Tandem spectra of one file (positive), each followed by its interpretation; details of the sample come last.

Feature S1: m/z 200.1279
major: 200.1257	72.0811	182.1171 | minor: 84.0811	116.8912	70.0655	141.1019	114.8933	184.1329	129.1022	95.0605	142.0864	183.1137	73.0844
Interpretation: Ranked ion formulas (unconfirmed): C10H18NO3+ (53% of fragment height). The first would be C10H17NO3 as [M+H]+. If C10H18NO3+: assigned ions: 182.1171 C10H16NO2+, 142.0864 C7H12NO2+, 84.0811 C5H10N+, 72.0811 C4H10N+, 70.0655 C4H8N+. Mass differences fit H2O to 182.1171. Retention 14 s.

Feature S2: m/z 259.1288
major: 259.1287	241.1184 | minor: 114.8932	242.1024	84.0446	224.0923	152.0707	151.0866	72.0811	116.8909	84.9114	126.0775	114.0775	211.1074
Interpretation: C11H19N2O5+; most likely C11H18N2O5 as [M+H]+. No structure assigned. Estimated probability 0.83. Retention 16 s.
Peaks: 72.0811: C4H10N+ loss of C7H9NO5; 84.0446: C4H6NO+ loss of C7H13NO4; 151.0866: C8H11N2O+ loss of C3H8O4; 152.0707: C8H10NO2+ loss of C3H9NO3; 211.1074: C10H15N2O3+ loss of CH4O2; 224.0923: C11H14NO4+ loss of H2O + NH3; 241.1184: C11H17N2O4+ loss of H2O; 242.1024: C11H16NO5+ loss of NH3; 259.1287: C11H19N2O5+ precursor

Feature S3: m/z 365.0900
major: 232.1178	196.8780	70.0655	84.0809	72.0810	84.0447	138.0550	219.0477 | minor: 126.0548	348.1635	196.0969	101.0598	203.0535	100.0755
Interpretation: Low-mass fragments fit 138.0550 C7H8NO2+, 126.0548 C6H8NO2+, 101.0598 C5H9O2+, 100.0755 C5H10NO+, 84.0809 C5H10N+, 84.0447 C4H6NO+, 72.0810 C4H10N+, 70.0655 C4H8N+. Possible markers: 84.0809 (lysine or pipecolate immonium), 84.0447 (glutamate or glutamine fragment), 70.0655 (proline immonium). Retention 19 s.

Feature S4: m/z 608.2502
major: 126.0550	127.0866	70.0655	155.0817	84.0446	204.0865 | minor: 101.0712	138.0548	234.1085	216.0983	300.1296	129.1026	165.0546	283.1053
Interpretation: Ranked ion formulas (unconfirmed): C21H42N3O17+ (94% of fragment height). If C21H42N3O17+: fragment formulas: 300.1296 C10H22NO9+, 234.1085 C8H16N3O5+, 216.0983 C8H14N3O4+, 204.0865 C8H14NO5+, 165.0546 C9H9O3+, 155.0817 C7H11N2O2+, 138.0548 C7H8NO2+, 129.1026 C6H13N2O+, 127.0866 C6H11N2O+, 126.0550 C6H8NO2+, 101.0712 C4H9N2O+, 84.0446 C4H6NO+, 70.0655 C4H8N+. Retention 20 s.

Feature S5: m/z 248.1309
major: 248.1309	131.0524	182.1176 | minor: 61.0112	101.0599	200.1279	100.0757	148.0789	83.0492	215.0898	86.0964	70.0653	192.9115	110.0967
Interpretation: Ranked ion formulas (unconfirmed): C11H22NO3S+ (83% of fragment height). The first would be C11H21NO3S as [M+H]+. If C11H22NO3S+: main product ions: 200.1279 C10H18NO3+, 182.1176 C10H16NO2+, 148.0789 C6H14NOS+, 131.0524 C6H11OS+, 110.0967 C7H12N+, 101.0599 C5H9O2+, 100.0757 C5H10NO+, 86.0964 C5H12N+, 83.0492 C5H7O+, 70.0653 C4H8N+, 61.0112 C2H5S+. Mass differences fit CH4S to 200.1279. Retention 40 s.

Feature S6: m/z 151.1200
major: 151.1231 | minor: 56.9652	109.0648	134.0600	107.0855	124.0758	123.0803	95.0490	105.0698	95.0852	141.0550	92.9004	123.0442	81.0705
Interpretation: Unknown. Retention 45 s.

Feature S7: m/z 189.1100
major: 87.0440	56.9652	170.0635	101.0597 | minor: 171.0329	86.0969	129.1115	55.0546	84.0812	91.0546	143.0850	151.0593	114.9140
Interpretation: Low-mass fragments fit 86.0969 C5H12N+, 84.0812 C5H10N+. Possible markers: 86.0969 (leucine or isoleucine immonium), 84.0812 (lysine or pipecolate immonium). Retention 45 s.

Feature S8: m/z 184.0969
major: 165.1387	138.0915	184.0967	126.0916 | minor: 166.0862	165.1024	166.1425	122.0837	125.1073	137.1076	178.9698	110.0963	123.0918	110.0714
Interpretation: The ion is C9H14NO3+. Retention 48 s.

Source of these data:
Species: Homo sapiens
MS platform: Q Exactive
Preparation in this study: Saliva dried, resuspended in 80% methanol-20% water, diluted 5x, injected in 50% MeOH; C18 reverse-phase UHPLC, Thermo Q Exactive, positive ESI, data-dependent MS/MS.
Sample: material: saliva; time: 19:00 h; extract: 80% methanol
Study: SEED - Saliva Dataset
Repository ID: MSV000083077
